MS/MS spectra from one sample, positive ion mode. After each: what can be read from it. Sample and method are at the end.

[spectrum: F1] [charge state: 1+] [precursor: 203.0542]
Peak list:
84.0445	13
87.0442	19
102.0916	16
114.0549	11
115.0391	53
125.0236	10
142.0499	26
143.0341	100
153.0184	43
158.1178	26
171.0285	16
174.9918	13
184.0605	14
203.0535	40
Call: Ion formula C8H11O6+; adduct and structure open. This scan alone may not settle the call. Elutes at 0.4 min.
Peak assignments: m/z 203.0535 C8H11O6+ precursor; m/z 171.0285 C7H7O5+ (loss of CH4O); m/z 153.0184 C7H5O4+ (loss of CH6O2); m/z 143.0341 C6H7O4+ (loss of C2H4O2); m/z 125.0236 C6H5O3+ (loss of C2H6O3); m/z 115.0391 C5H7O3+ (loss of C3H4O3); m/z 87.0442 C4H7O2+ (loss of C4H4O4)
Structure candidates for C8H10O6 [M+H]+, most likely first: 11% CC(=O)OC1C2OCC(O)C1OC2=O; 3% 2-(3,4-dihydroxy-5-oxo-2H-furan-2-yl)ethyl acetate, CC(=O)OCCC1OC(=O)C(O)=C1O; 86% something else

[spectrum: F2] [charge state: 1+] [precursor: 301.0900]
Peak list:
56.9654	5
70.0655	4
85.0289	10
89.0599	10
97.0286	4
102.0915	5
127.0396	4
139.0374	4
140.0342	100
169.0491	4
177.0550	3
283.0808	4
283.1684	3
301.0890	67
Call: Ion formula C11H18NaO8+; adduct and structure open. This scan alone may not settle the call. Elutes at 0.5 min.

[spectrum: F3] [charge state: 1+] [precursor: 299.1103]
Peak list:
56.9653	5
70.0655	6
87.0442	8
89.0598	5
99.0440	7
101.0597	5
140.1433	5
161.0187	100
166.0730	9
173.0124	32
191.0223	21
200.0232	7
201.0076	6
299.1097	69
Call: Best ion formula, uncertain: C12H20NaO7+. The call may need more than this one scan. Some main peaks are unassigned, so the spectrum may be mixed. Elutes at 0.5 min.

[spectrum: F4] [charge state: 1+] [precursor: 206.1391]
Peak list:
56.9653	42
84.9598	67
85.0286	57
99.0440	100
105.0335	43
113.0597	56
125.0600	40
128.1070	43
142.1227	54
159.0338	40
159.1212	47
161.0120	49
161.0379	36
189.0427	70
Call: Best ion formula, uncertain: C9H20NO4+. This scan alone may not settle the call. Elutes at 0.5 min.

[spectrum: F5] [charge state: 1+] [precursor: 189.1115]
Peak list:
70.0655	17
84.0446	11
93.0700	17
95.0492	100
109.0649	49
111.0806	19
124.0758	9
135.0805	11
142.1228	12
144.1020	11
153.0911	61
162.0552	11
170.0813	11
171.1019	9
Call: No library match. No formula scored well. Losses from the precursor: 2 H2O to 153.0911, 3 H2O to 135.0805. Fragments with one fitting formula: 70.0655 C4H8N+. Often a marker: 70.0655 (proline immonium); isomers are possible. Elutes at 0.5 min.

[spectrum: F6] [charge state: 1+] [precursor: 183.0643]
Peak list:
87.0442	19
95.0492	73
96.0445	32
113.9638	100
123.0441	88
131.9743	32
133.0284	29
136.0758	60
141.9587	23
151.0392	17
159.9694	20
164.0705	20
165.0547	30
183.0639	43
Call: Ion formula C9H11O4+; adduct and structure open. Elutes at 0.4 min.

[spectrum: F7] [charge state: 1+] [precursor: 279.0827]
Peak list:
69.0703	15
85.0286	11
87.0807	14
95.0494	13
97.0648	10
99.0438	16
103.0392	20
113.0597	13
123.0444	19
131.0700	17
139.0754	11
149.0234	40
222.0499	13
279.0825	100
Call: Best ion formula, uncertain: C12H16NaO6+. This scan alone may not settle the call. Elutes at 0.6 min.
Peak assignments: m/z 279.0825 C12H16NaO6+ precursor; m/z 222.0499 C9H11NaO5+•; m/z 149.0234 C8H5O3+ (loss of C4H11NaO3); m/z 139.0754 C8H11O2+ (loss of C4H5NaO4); m/z 131.0700 C6H11O3+ (loss of C6H5NaO3); m/z 123.0444 C7H7O2+ (loss of C5H9NaO4); m/z 113.0597 C6H9O2+ (loss of C6H7NaO4); m/z 103.0392 C4H7O3+ (loss of C8H9NaO3); m/z 99.0438 C5H7O2+ (loss of C7H9NaO4); m/z 97.0648 C6H9O+ (loss of C6H7NaO5); m/z 95.0494 C6H7O+ (loss of C6H9NaO5); m/z 87.0807 C5H11O+ (loss of C7H5NaO5); m/z 85.0286 C4H5O2+ (loss of C8H11NaO4); m/z 69.0703 C5H9+
Structure candidates for C12H16O6 [M+Na]+, most likely first: 18% phenylglucoside, OCC1OC(Oc2ccccc2)C(O)C(O)C1O; 4% 2-(hydroxymethyl)-5-(4-methoxyphenoxy)oxolane-3,4-diol, COc1ccc(OC2OC(CO)C(O)C2O)cc1; 3% 2-(hydroxymethyl)-5-(2-methoxyphenoxy)oxolane-3,4-diol, COc1ccccc1OC1OC(CO)C(O)C1O; 75% something else

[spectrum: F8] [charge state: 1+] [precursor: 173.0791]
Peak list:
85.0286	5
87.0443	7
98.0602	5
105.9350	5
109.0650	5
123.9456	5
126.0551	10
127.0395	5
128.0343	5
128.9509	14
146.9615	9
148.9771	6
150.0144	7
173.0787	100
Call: Best ion formula, uncertain: C6H14NaO4+. This scan alone may not settle the call. Elutes at 0.4 min.

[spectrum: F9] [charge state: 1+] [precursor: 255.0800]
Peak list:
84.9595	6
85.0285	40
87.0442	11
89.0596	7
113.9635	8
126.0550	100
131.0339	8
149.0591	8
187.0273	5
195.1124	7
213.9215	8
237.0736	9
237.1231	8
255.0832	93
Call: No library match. Ranked ion formulas (unconfirmed): C11H15N2O3S+, score 0.32. Fragments with one fitting formula: 89.0596 C4H9O2+, 87.0442 C4H7O2+, 85.0285 C4H5O2+. Elutes at 0.5 min.

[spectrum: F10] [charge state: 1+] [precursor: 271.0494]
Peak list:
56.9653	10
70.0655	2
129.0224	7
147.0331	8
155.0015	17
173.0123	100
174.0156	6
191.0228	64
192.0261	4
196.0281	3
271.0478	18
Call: Reads as metal adduct ion. Elutes at 0.5 min.

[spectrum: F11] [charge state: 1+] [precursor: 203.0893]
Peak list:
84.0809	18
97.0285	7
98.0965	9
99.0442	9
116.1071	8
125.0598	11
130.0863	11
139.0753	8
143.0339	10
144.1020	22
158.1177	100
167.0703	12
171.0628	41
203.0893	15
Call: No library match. No formula scored well. Losses from the precursor: CH4O to 171.0628. Fragments with one fitting formula: 98.0965 C6H12N+, 84.0809 C5H10N+. Often a marker: 84.0809 (lysine or pipecolate immonium); isomers are possible. Elutes at 0.6 min.

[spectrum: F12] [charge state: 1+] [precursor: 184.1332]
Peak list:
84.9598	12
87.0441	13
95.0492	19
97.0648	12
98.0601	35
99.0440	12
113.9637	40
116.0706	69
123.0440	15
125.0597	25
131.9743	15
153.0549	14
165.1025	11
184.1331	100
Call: Ion C10H18NO2+, likely [M+H]+ of C10H17NO2; structure open. Elutes at 0.5 min.
Peak assignments: m/z 184.1331 C10H18NO2+ precursor; m/z 125.0597 C7H9O2+ (loss of C3H9N); m/z 116.0706 C5H10NO2+ (loss of C5H8); m/z 99.0440 C5H7O2+ (loss of C5H11N); m/z 98.0601 C5H8NO+ (loss of C5H10O); m/z 97.0648 C6H9O+ (loss of C4H9NO); m/z 95.0492 C6H7O+ (loss of C4H11NO); m/z 87.0441 C4H7O2+ (loss of C6H11N)

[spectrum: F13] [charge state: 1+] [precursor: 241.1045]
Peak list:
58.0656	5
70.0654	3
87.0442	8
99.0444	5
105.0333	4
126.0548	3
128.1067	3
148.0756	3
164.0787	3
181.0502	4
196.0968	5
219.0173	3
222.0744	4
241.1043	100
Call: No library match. No formula scored well. Fragments with one fitting formula: 87.0442 C4H7O2+, 70.0654 C4H8N+, 58.0656 C3H8N+. Often a marker: 70.0654 (proline immonium); isomers are possible. Elutes at 0.5 min.

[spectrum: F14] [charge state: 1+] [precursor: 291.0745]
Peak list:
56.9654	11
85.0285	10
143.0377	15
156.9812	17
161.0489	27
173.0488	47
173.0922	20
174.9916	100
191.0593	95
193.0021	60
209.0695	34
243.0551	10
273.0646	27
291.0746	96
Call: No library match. Ranked ion formulas (unconfirmed): C9H15N4O5S+, score 0.15. Losses from the precursor: H2O to 273.0646. Fragments with one fitting formula: 85.0285 C4H5O2+. Elutes at 0.4 min.

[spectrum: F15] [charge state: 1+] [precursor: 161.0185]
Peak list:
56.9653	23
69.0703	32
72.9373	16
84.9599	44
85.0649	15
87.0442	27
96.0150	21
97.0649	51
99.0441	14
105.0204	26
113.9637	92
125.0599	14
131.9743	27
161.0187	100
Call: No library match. No formula scored well. Elutes at 0.5 min.

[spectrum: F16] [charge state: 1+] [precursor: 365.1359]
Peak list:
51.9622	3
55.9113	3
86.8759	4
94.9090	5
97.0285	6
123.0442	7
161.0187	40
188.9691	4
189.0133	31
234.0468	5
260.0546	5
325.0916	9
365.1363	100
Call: Best ion formula, uncertain: C20H22NaO5+. This scan alone may not settle the call. Elutes at 0.5 min.

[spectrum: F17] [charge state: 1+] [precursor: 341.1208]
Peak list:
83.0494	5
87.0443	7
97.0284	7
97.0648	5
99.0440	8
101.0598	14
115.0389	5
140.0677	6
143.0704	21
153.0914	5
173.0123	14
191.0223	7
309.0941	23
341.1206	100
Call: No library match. No formula scored well. Losses from the precursor: CH4O to 309.0941. Fragments with one fitting formula: 115.0389 C5H7O3+, 87.0443 C4H7O2+. Elutes at 0.6 min.

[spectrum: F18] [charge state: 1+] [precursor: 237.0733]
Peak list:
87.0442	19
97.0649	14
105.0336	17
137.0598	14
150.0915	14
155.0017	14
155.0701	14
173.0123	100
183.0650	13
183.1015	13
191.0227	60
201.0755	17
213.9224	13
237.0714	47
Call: Best ion formula, uncertain: C10H14NaO5+. Another ion of the same compound would help confirm this. Elutes at 0.5 min.

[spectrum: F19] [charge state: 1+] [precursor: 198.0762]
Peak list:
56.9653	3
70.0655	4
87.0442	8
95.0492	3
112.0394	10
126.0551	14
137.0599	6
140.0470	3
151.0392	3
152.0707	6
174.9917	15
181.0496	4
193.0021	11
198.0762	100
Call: Likely calcium adduct ion: CaC3H16N3O4+. Elutes at 0.4 min.

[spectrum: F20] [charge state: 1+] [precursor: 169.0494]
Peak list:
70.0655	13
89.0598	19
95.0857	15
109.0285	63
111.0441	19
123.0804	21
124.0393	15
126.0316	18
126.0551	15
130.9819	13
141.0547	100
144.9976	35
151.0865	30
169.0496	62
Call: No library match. No formula scored well. Losses from the precursor: CO to 141.0547, C2H4O2 to 109.0285. Fragments with one fitting formula: 89.0598 C4H9O2+. Often a marker: 89.0598 (polyethylene glycol unit); isomers are possible. Elutes at 0.4 min.

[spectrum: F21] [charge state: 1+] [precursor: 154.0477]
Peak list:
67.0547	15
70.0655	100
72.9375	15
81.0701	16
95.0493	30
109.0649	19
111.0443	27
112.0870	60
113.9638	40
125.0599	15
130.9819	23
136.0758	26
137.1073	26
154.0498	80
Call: Ion C7H8NO3+, likely [M+H]+ of C7H7NO3; structure open. Elutes at 0.4 min.

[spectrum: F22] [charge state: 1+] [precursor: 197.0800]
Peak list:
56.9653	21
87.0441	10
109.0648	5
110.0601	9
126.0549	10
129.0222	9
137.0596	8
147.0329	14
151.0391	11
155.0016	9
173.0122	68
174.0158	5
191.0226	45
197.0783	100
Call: Best ion formula, uncertain: C8H14NaO4+. This scan alone may not settle the call. Some main peaks are unassigned, so the spectrum may be mixed. Elutes at 0.5 min.

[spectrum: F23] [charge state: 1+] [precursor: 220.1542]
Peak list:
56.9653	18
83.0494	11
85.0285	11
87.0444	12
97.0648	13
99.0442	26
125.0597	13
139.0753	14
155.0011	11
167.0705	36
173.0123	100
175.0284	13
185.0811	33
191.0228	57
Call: Ion formula C10H22NO4+; adduct and structure open. This scan alone may not settle the call. Some main peaks are unassigned, so the spectrum may be mixed. Elutes at 0.5 min.

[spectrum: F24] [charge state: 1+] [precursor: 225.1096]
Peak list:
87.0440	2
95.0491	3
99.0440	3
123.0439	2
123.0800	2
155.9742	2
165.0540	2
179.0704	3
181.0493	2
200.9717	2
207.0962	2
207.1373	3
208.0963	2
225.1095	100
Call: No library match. No formula scored well. Fragments with one fitting formula: 87.0440 C4H7O2+. Elutes at 0.6 min.

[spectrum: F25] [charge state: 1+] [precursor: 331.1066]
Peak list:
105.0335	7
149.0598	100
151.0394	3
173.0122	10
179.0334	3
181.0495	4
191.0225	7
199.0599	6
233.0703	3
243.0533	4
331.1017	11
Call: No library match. Ranked ion formulas (unconfirmed): C12H19N4O5S+, score 0.09. Elutes at 0.5 min.

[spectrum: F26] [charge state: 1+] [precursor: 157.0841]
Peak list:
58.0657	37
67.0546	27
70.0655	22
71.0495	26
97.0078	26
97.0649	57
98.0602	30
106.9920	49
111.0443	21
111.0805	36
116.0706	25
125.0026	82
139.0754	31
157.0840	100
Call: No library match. No formula scored well. Fragments with one fitting formula: 116.0706 C5H10NO2+. Elutes at 0.4 min.

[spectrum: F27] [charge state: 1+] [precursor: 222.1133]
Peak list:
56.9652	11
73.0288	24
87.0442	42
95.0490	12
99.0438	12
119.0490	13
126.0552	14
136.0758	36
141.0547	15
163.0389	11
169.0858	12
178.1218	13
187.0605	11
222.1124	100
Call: Ion C12H16NO3+, likely [M+H]+ of C12H15NO3; structure open. This scan alone may not settle the call. Elutes at 0.5 min.
Peak assignments: m/z 222.1124 C12H16NO3+ precursor; m/z 178.1218 C11H16NO+ (loss of CO2); m/z 169.0858 C9H13O3+ (loss of C3H3N); m/z 163.0389 C9H7O3+ (loss of C3H9N); m/z 141.0547 C7H9O3+ (loss of C5H7N); m/z 136.0758 C8H10NO+ (loss of C4H6O2); m/z 126.0552 C6H8NO2+ (loss of C6H8O); m/z 119.0490 C8H7O+ (loss of C4H9NO2); m/z 99.0438 C5H7O2+ (loss of C7H9NO); m/z 95.0490 C6H7O+ (loss of C6H9NO2); m/z 87.0442 C4H7O2+ (loss of C8H9NO); m/z 73.0288 C3H5O2+ (loss of C9H11NO)

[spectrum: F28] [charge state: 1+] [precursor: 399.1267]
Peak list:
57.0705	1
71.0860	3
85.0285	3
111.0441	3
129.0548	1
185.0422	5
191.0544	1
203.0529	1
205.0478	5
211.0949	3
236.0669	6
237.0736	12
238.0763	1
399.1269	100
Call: Ion C16H24NaO10+, likely [M+Na]+ of C16H24O10; structure open. Elutes at 0.5 min.
Peak assignments: m/z 399.1269 C16H24NaO10+ precursor; m/z 237.0736 C10H14NaO5+ (loss of C6H10O5); m/z 236.0669 C10H13NaO5+•; m/z 211.0949 C9H16NaO4+ (loss of C7H8O6); m/z 205.0478 C9H10NaO4+ (loss of C7H14O6); m/z 203.0529 C6H12NaO6+ (loss of C10H12O4); m/z 191.0544 C7H11O6+; m/z 185.0422 C6H10NaO5+; m/z 129.0548 C6H9O3+; m/z 111.0441 C6H7O2+; m/z 85.0285 C4H5O2+; m/z 71.0860 C5H11+; m/z 57.0705 C4H9+

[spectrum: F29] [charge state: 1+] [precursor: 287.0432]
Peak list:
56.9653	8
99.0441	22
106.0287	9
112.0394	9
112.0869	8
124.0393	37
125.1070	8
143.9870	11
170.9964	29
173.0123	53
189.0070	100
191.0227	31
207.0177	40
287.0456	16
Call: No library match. Ranked ion formulas (unconfirmed): C11H12ClN2O5+, score 0.14. Fragments with one fitting formula: 112.0394 C5H6NO2+. Elutes at 0.5 min.

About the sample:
Sample origin: Homo sapiens
Instrument: Q Exactive
Run details: method: C18 reverse phase, positive ESI, Q Exactive; time: day 2; material: arm skin swab; extract: ethanol-water (9:1)
